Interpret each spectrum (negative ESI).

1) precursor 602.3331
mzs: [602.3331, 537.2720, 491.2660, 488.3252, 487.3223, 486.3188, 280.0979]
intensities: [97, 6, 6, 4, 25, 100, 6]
Tentative composition C28H49ClN5O7-. A better scan would help confirm this. Estimated probability 0.72.
Structure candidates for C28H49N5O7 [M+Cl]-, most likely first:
- Isariin C, CCCCCCC1CC(=O)NCC(=O)NC(C(C)C)C(=O)NC(CC(C)C)C(=O)NC(C)C(=O)NC(C)C(=O)O1 (11%)
- none of these (89%)
Peak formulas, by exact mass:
- 486.3188 C24H44N3O7-
- 602.3331 precursor

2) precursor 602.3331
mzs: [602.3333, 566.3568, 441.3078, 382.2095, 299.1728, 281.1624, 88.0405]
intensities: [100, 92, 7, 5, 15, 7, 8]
Ion C28H49ClN5O7-, likely [M+Cl]- of C28H49N5O7; structure open. Estimated probability 0.73.
Structure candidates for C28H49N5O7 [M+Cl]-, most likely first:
- Isariin C, CCCCCCC1CC(=O)NCC(=O)NC(C(C)C)C(=O)NC(CC(C)C)C(=O)NC(C)C(=O)NC(C)C(=O)O1 (17%)
- CCCCC(C)C1CC(=O)NCC(=O)NC(C(C)C)C(=O)NC(CC(C)C)C(=O)NC(C)C(=O)NC(C)C(=O)O1 (in silico) (3%)
- none of these (80%)
Peak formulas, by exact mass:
- 88.0405 C3H6NO2-
- 281.1624 C13H21N4O3-
- 299.1728 C13H23N4O4-
- 382.2095 C17H28N5O5-
- 441.3078 C22H41N4O5-
- 566.3568 C28H48N5O7- (HCl lost)
- 602.3333 precursor

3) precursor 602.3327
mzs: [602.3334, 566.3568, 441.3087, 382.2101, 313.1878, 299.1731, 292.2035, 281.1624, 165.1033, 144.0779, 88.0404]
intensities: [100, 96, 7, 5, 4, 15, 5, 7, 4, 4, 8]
Ion C28H49ClN5O7-, likely [M+Cl]- of C28H49N5O7; structure open. Estimated probability 0.73.
Structure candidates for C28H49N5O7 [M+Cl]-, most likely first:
- Isariin C, CCCCCCC1CC(=O)NCC(=O)NC(C(C)C)C(=O)NC(CC(C)C)C(=O)NC(C)C(=O)NC(C)C(=O)O1 (17%)
- CCCCC(C)C1CC(=O)NCC(=O)NC(C(C)C)C(=O)NC(CC(C)C)C(=O)NC(C)C(=O)NC(C)C(=O)O1 (in silico) (3%)
- none of these (80%)
Peak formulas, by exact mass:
- 88.0404 C3H6NO2-
- 281.1624 C13H21N4O3-
- 292.2035 C16H26N3O2-
- 299.1731 C13H23N4O4-
- 382.2101 C17H28N5O5-
- 441.3087 C22H41N4O5-
- 566.3568 C28H48N5O7- (HCl lost)
- 602.3334 precursor

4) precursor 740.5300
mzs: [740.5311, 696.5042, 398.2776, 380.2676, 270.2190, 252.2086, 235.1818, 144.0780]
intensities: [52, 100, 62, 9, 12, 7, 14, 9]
[M-H]- of C37H71N7O8; a weak lead is Aspercryptin A2, CCCCCCCCCCC(CO)NC(=O)C(CC(N)=O)NC(=O)C(CCCCCC)NC(=O)C(NC(=O)C(NC(=O)C(C)N)C(C)O)C(C)CC or something close to it. Estimated probability 0.68.
Structure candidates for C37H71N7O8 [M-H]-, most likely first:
- Aspercryptin A2, CCCCCCCCCCC(CO)NC(=O)C(CC(N)=O)NC(=O)C(CCCCCC)NC(=O)C(NC(=O)C(NC(=O)C(C)N)C(C)O)C(C)CC (68%)
- none of these (32%)
Peak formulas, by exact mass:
- 144.0780 C5H10N3O2-
- 235.1818 C14H23N2O-
- 252.2086 C14H26N3O-
- 270.2190 C14H28N3O2-
- 380.2676 C19H34N5O3-
- 398.2776 C19H36N5O4-
- 696.5042 C35H66N7O7- (C2H4O lost)
- 740.5311 precursor

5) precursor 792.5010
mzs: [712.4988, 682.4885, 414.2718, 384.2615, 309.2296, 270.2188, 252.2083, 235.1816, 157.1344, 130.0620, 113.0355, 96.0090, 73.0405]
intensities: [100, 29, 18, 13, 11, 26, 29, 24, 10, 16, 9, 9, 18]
Ion C37H71ClN7O9-, likely [M+Cl]- of C37H71N7O9; structure open. This ion alone may not settle the call. Estimated probability 0.83.
Peak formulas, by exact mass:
- 73.0405 C2H5N2O-
- 96.0090 C4H2NO2-
- 113.0355 C4H5N2O2-
- 130.0620 C4H8N3O2-
- 157.1344 C8H17N2O-
- 235.1816 C14H23N2O-
- 252.2083 C14H26N3O-
- 270.2188 C14H28N3O2-
- 309.2296 C16H29N4O2-

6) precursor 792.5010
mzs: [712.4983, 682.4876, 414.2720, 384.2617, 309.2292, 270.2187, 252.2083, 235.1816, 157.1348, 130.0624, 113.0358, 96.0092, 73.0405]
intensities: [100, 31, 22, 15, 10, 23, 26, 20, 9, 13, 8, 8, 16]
Ion C37H71ClN7O9-, likely [M+Cl]- of C37H71N7O9; structure open. This ion alone may not settle the call. Estimated probability 0.83.
Peak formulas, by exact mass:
- 73.0405 C2H5N2O-
- 96.0092 C4H2NO2-
- 113.0358 C4H5N2O2-
- 130.0624 C4H8N3O2-
- 157.1348 C8H17N2O-
- 235.1816 C14H23N2O-
- 252.2083 C14H26N3O-
- 270.2187 C14H28N3O2-

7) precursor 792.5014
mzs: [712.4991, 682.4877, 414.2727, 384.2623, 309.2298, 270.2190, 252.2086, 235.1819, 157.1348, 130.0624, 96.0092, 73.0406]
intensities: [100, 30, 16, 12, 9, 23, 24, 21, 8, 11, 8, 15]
Ion C37H71ClN7O9-, likely [M+Cl]- of C37H71N7O9; structure open. This ion alone may not settle the call. Estimated probability 0.81.
Peak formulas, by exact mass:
- 73.0406 C2H5N2O-
- 96.0092 C4H2NO2-
- 130.0624 C4H8N3O2-
- 157.1348 C8H17N2O-
- 235.1819 C14H23N2O-
- 252.2086 C14H26N3O-
- 270.2190 C14H28N3O2-
- 309.2298 C16H29N4O2-
- 384.2623 C18H34N5O4-
- 414.2727 C19H36N5O5-

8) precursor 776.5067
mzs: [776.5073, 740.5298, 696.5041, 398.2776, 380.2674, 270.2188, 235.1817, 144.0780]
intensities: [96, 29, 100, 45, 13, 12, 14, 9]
Tentative composition C37H71ClN7O8-. Estimated probability 0.68.
Structure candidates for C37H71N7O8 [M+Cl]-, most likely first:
- Aspercryptin A2, CCCCCCCCCCC(CO)NC(=O)C(CC(N)=O)NC(=O)C(CCCCCC)NC(=O)C(NC(=O)C(NC(=O)C(C)N)C(C)O)C(C)CC (45%)
- none of these (55%)
Peak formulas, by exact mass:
- 144.0780 C5H10N3O2-
- 235.1817 C14H23N2O-
- 270.2188 C14H28N3O2-
- 380.2674 C19H34N5O3-
- 398.2776 C19H36N5O4-
- 740.5298 C37H70N7O8- (HCl lost)
- 776.5073 precursor

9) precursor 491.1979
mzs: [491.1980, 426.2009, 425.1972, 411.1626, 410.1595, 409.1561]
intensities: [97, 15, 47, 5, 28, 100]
Tentative composition C31H27N2O4-. A better scan would help confirm this. Estimated probability 0.76.
Peak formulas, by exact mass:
- 409.1561 C26H21N2O3- (C5H6O lost)
- 491.1980 precursor

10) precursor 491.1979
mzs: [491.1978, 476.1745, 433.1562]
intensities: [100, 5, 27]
Tentative composition C31H27N2O4-. Estimated probability 0.78.
Peak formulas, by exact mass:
- 433.1562 C28H21N2O3- (C3H6O lost)
- 476.1745 C30H24N2O4-•
- 491.1978 precursor

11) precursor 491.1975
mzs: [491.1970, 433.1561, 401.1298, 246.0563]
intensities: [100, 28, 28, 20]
Tentative composition C31H27N2O4-. Estimated probability 0.54.
Peak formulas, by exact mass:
- 401.1298 C27H17N2O2- (C4H10O2 lost)
- 433.1561 C28H21N2O3- (C3H6O lost)
- 491.1970 precursor

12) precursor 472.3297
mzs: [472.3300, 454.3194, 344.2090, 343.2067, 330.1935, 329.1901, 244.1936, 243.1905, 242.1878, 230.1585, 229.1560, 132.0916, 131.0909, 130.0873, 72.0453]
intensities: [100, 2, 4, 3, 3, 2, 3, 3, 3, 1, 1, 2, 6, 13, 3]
Ion C24H44N3O6-, likely [M-H]- of C24H45N3O6; structure open. The selected precursor is its M+2 isotope peak. Estimated probability 0.76.

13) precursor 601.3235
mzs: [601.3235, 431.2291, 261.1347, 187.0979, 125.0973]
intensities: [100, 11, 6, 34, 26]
Tentative composition C30H49O12-.
Peak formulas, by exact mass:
- 125.0973 C8H13O-
- 187.0979 C9H15O4-
- 261.1347 C12H21O6-
- 431.2291 C21H35O9-
- 601.3235 precursor

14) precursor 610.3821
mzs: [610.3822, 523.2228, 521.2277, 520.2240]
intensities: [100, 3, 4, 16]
Ion formula C30H52N5O8-; adduct and structure open. A better scan would help confirm this.

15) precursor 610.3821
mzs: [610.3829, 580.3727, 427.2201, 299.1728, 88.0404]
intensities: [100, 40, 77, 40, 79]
Ion C30H52N5O8-, likely [M-H]- of C30H53N5O8; structure open. Estimated probability 0.82.
Peak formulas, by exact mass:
- 88.0404 C3H6NO2-
- 299.1728 C13H23N4O4-
- 427.2201 C19H31N4O7-
- 580.3727 C29H50N5O7- (CH2O lost)
- 610.3829 precursor

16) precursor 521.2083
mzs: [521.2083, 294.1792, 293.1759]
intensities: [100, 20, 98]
Ion formula C32H29N2O5-; adduct and structure open. A better scan would help confirm this.

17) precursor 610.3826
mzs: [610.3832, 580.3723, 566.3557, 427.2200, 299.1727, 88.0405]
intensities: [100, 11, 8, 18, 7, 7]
Ion C30H52N5O8-, likely [M-H]- of C30H53N5O8; structure open. A better scan would help confirm this. Estimated probability 0.76.
Peak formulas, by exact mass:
- 88.0405 C3H6NO2-
- 299.1727 C13H23N4O4-
- 427.2200 C19H31N4O7-
- 566.3557 C28H48N5O7- (C2H4O lost)
- 580.3723 C29H50N5O7- (CH2O lost)
- 610.3832 precursor

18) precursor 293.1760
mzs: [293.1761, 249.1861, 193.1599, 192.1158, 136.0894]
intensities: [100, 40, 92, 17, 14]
Ion C17H25O4-, likely [M-H]- of C17H26O4; structure open. Estimated probability 0.82.
Peak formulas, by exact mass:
- 136.0894 C9H12O-•
- 192.1158 C12H16O2-•
- 193.1599 C13H21O-
- 249.1861 C16H25O2- (CO2 lost)
- 293.1761 precursor

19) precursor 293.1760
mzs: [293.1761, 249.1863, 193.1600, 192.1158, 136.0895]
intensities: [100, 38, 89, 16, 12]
Ion C17H25O4-, likely [M-H]- of C17H26O4; structure open. Estimated probability 0.82.
Peak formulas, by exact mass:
- 136.0895 C9H12O-•
- 192.1158 C12H16O2-•
- 193.1600 C13H21O-
- 249.1863 C16H25O2- (CO2 lost)
- 293.1761 precursor
